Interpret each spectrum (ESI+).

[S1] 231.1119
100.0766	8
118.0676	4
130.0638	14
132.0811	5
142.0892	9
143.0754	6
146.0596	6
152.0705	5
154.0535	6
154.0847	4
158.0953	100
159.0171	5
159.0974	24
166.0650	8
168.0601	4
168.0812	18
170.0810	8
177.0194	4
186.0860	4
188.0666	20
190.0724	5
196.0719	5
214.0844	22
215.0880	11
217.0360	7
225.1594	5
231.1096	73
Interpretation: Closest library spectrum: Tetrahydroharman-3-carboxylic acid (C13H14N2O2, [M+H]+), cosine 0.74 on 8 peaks; too weak to name it. Tentative formulas, best first: C13H15N2O2+ 0.91. If right, neutral C13H14N2O2, [M+H]+. If C13H15N2O2+: main product ions: 168.0812 C12H10N+, 166.0650 C12H8N+, 158.0953 C11H12N+, 152.0705 C8H10NO2+, 146.0596 C9H8NO+, 132.0811 C9H10N+. Neutral losses: NH3 to 214.0844. It comes off at 2.2 min.

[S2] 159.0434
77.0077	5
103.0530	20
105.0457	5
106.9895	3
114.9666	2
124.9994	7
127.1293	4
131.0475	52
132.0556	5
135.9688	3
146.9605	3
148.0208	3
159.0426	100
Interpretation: The ion is C10H7O2+. A better scan would help confirm this. It comes off at 2.4 min.

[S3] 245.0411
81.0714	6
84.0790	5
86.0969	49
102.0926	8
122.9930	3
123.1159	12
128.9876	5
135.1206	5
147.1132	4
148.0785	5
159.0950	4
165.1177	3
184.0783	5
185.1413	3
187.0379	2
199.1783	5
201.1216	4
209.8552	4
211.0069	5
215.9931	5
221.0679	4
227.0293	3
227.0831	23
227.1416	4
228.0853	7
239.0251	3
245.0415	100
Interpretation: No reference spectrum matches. No confident formula. It comes off at 2.4 min.

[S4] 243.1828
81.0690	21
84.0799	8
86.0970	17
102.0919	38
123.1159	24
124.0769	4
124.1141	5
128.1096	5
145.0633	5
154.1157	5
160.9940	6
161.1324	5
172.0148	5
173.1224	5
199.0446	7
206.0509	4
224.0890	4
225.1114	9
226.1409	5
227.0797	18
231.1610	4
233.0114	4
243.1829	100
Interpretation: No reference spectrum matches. No confident formula. Small ions: 161.1324 C12H17+, 123.1159 C9H15+, 102.0919 C5H12NO+, 86.0970 C5H12N+, 84.0799 C5H10N+, 81.0690 C6H9+. Possible markers: 86.0970 (leucine or isoleucine immonium), 84.0799 (lysine or pipecolate immonium). It comes off at 2.4 min.

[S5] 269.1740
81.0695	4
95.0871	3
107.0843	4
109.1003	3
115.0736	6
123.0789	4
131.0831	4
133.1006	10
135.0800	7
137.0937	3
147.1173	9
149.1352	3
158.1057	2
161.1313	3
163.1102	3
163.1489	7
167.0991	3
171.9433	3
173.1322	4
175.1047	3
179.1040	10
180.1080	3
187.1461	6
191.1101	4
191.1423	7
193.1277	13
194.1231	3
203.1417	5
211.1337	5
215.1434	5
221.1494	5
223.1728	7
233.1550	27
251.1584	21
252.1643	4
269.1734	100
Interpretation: The ion is C15H25O4+. A better scan would help confirm this. It comes off at 2.4 min.

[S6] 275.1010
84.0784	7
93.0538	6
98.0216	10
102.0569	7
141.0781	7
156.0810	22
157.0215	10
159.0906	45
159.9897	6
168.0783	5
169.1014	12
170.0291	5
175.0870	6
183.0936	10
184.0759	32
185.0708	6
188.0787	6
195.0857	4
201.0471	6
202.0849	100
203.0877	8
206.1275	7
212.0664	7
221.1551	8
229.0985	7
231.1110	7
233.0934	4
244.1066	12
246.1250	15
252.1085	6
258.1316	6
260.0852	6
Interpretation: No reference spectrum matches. Tentative formulas, best first: C14H15N2O4+ 0.51. If right, neutral C14H14N2O4, [M+H]+. If C14H15N2O4+: fragment formulas: 231.1110 C13H15N2O2+, 202.0849 C12H12NO2+, 185.0708 C11H9N2O+, 184.0759 C12H10NO+, 175.0870 C10H11N2O+, 169.1014 C13H13+, 159.0906 C10H11N2+, 156.0810 C11H10N+, 93.0538 C3H9O3+. It comes off at 2.5 min.

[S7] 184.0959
81.0612	5
97.9693	4
99.0740	4
110.0599	6	C6H8NO+ loss of C3H6O2
119.0874	3
123.0787	3
124.0751	32	C7H10NO+ loss of C2H4O2
125.0595	2	C7H9O2+ loss of C2H5NO
125.0824	5
133.9567	2
138.0903	21	C8H12NO+ loss of CH2O2
139.0908	5
141.0245	3
141.9555	3
149.0608	2
156.1021	4	C8H14NO2+ loss of CO
159.9676	9
166.0867	11	C9H12NO2+ loss of H2O
184.0951	100	C9H14NO3+ precursor
Interpretation: Likely formula C9H13NO3 ([M+H]+, ion C9H14NO3+). It comes off at 2.5 min.

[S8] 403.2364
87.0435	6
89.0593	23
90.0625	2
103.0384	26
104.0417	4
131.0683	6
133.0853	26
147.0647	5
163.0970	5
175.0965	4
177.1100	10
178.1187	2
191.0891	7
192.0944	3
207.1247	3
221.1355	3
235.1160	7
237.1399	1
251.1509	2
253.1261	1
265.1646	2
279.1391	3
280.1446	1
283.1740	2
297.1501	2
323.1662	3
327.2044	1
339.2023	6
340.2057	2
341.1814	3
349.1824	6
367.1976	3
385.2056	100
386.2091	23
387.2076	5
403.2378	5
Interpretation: Reads as magnesium adduct ion (MgC14H36N4O6Na+). It comes off at 2.5 min.

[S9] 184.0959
97.9681	4
98.0230	2	C4H4NO2+ loss of C5H10O
113.9633	2
122.0330	2
122.0961	2
123.0788	3
123.9826	1
124.0758	47	C7H10NO+ loss of C2H4O2
131.9741	3
135.1145	2
138.0920	17	C8H12NO+ loss of CH2O2
139.0807	2
140.1062	3	C8H14NO+ loss of CO2
141.9598	3
149.0812	2
151.0456	1
153.9591	2
155.0482	2
159.9677	2
161.9615	2
166.0874	15
184.0954	100	C9H14NO3+ precursor
Interpretation: Likely formula C9H13NO3 ([M+H]+, ion C9H14NO3+). A better scan would help confirm this. It comes off at 2.5 min.
Possible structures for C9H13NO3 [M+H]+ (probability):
6% CC1(C)OC(=O)C2C(=O)NCCC21
4% O=C(O)CC12CCCN1C(=O)CC2 (in silico)
90% other

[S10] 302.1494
84.0817	5
87.0426	5
111.1016	5
112.0831	4
114.0528	9
115.0515	5
116.0700	6	C5H10NO2+
117.0538	10	C5H9O3+
123.0428	5
125.0766	6
130.0652	39	C9H8N+
132.0811	23	C9H10N+
136.0874	4	C7H10N3+
143.0650	5
147.1326	7
159.0911	100	C10H11N2+
160.0950	17
161.0596	10	C10H9O2+
170.0595	13	C11H8NO+
171.0650	5
182.0786	6
183.0361	7
188.9171	6
223.0454	5
229.1049	4
243.1133	6	C14H15N2O2+ loss of C2H5NO
244.1455	11
253.1647	7
257.0960	5
257.1315	12
259.1257	5
265.0686	5
273.1657	5
285.1212	40	C16H17N2O3+ loss of NH3
287.1846	5
302.1490	42	C16H20N3O3+ precursor
Interpretation: [M+H]+ of C16H19N3O3; probably trp-pro, NC(Cc1c[nH]c2ccccc12)C(=O)N1CCCC1C(=O)O or a near isomer. Likely class: Carboxylic acids and derivatives. It comes off at 2.6 min.
Possible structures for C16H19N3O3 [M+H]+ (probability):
43% trp-pro, NC(Cc1c[nH]c2ccccc12)C(=O)N1CCCC1C(=O)O
57% other

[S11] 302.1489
101.0594	3
114.0523	5
115.0540	5	C9H7+
116.0709	19	C5H10NO2+
117.0563	5
121.0821	3
130.0643	15	C9H8N+
132.0801	18	C9H10N+
133.0824	4
140.0488	3
144.0799	8	C10H10N+
159.0908	100	C10H11N2+
160.0925	12
161.0565	4
161.0773	3
161.0952	2
166.0791	3
170.0586	16	C11H8NO+
171.0745	11
172.0720	7	C6H10N3O3+
183.0709	3
185.0196	3
210.0971	3
212.0349	2
244.1188	3
246.1518	3
250.1312	2
257.0996	3
280.1530	3
283.1678	3
285.1228	73	C16H17N2O3+ loss of NH3
286.1255	8
287.1206	3
295.1417	3
298.8811	3
302.1484	56	C16H20N3O3+ precursor
Interpretation: [M+H]+ of C16H19N3O3; probably trp-pro, NC(Cc1c[nH]c2ccccc12)C(=O)N1CCCC1C(=O)O or a near isomer. Likely class: Carboxylic acids and derivatives. It comes off at 2.6 min.
Possible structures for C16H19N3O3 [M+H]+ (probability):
89% trp-pro, NC(Cc1c[nH]c2ccccc12)C(=O)N1CCCC1C(=O)O
11% other

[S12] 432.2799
87.0428	2
89.0594	33	C4H9O2+ (piece *CCOCCO)
90.0632	2
107.0698	1
133.0855	33	C6H13O3+ (piece *CCOCCOCCO)
134.0892	2
177.1114	16	C8H17O4+ (piece *CCOCCOCCOCCO)
221.1372	6	C10H21O5+ (piece *CCOCCOCCOCCOCCO)
239.1488	1
265.1633	2
283.1763	2
309.1881	1
327.1978	1
371.2281	3
415.2533	100	C18H39O10+ loss of NH3
416.2566	16
417.2583	4
432.2799	34	C18H42NO10+ precursor
Interpretation: [M+NH4]+ of C18H38O10, probably Nonaethylene glycol, OCCOCCOCCOCCOCCOCCOCCOCCOCCO. Likely class: Organooxygen compounds. It comes off at 2.6 min.
Possible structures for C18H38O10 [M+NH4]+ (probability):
87% Nonaethylene glycol, OCCOCCOCCOCCOCCOCCOCCOCCOCCO
13% other

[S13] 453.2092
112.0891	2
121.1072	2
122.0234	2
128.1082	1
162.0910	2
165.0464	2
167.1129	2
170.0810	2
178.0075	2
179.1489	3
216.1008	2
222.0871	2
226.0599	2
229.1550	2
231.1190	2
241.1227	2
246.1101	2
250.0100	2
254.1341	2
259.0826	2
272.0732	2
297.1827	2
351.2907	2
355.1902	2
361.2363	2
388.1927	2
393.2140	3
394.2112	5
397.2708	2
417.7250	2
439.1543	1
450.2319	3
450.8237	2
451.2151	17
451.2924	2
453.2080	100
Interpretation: Tentative composition C24H31F2O6+. A better scan would help confirm this. It comes off at 2.6 min.

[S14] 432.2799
87.0454	2
89.0594	30	C4H9O2+ (piece *CCOCCO)
90.0642	1
133.0853	34	C6H13O3+ (piece *CCOCCOCCO)
134.0874	2
175.0968	1
177.1116	17	C8H17O4+ (piece *CCOCCOCCOCCO)
178.1134	1
221.1386	5	C10H21O5+ (piece *CCOCCOCCOCCOCCO)
265.1645	2
283.1747	1
327.2010	3
371.2244	2
415.2531	100	C18H39O10+ loss of NH3
416.2562	17
417.2614	3
432.2799	39	C18H42NO10+ precursor
Interpretation: [M+NH4]+ of C18H38O10, probably Nonaethylene glycol, OCCOCCOCCOCCOCCOCCOCCOCCOCCO. Likely class: Organooxygen compounds. It comes off at 2.6 min.
Possible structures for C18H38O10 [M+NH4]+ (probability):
87% Nonaethylene glycol, OCCOCCOCCOCCOCCOCCOCCOCCOCCO
13% other

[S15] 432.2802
87.0441	3
89.0592	36	C4H9O2+ (piece *CCOCCO)
90.0614	4
103.0388	8	C4H7O3+
104.0423	1
131.0685	2
133.0851	35	C6H13O3+ (piece *CCOCCOCCO)
134.0876	5
147.0631	2
175.0966	1
177.0825	1
177.1113	20	C8H17O4+ (piece *CCOCCOCCOCCO)
178.1145	2
208.1296	1
221.1382	7	C10H21O5+ (piece *CCOCCOCCOCCOCCO)
239.1429	1
265.1664	1
283.1745	2
309.1844	2
327.1963	4
371.2247	4
372.2306	1
415.2535	100	C18H39O10+ loss of NH3
416.1993	1
416.2579	20
417.2569	4
430.2363	4
432.2790	45	C18H42NO10+ precursor
Interpretation: [M+NH4]+ of C18H38O10, probably Nonaethylene glycol, OCCOCCOCCOCCOCCOCCOCCOCCOCCO. Likely class: Organooxygen compounds. It comes off at 2.6 min.
Possible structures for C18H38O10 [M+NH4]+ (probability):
87% Nonaethylene glycol, OCCOCCOCCOCCOCCOCCOCCOCCOCCO
13% other

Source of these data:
Organism: Homo sapiens
MS platform: maXis
Study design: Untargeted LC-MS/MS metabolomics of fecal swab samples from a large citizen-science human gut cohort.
Clinical group: unhealthy (not otherwise specified)
Extract: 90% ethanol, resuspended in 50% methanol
Material: feces
Dataset: AmericanGut3K dataset
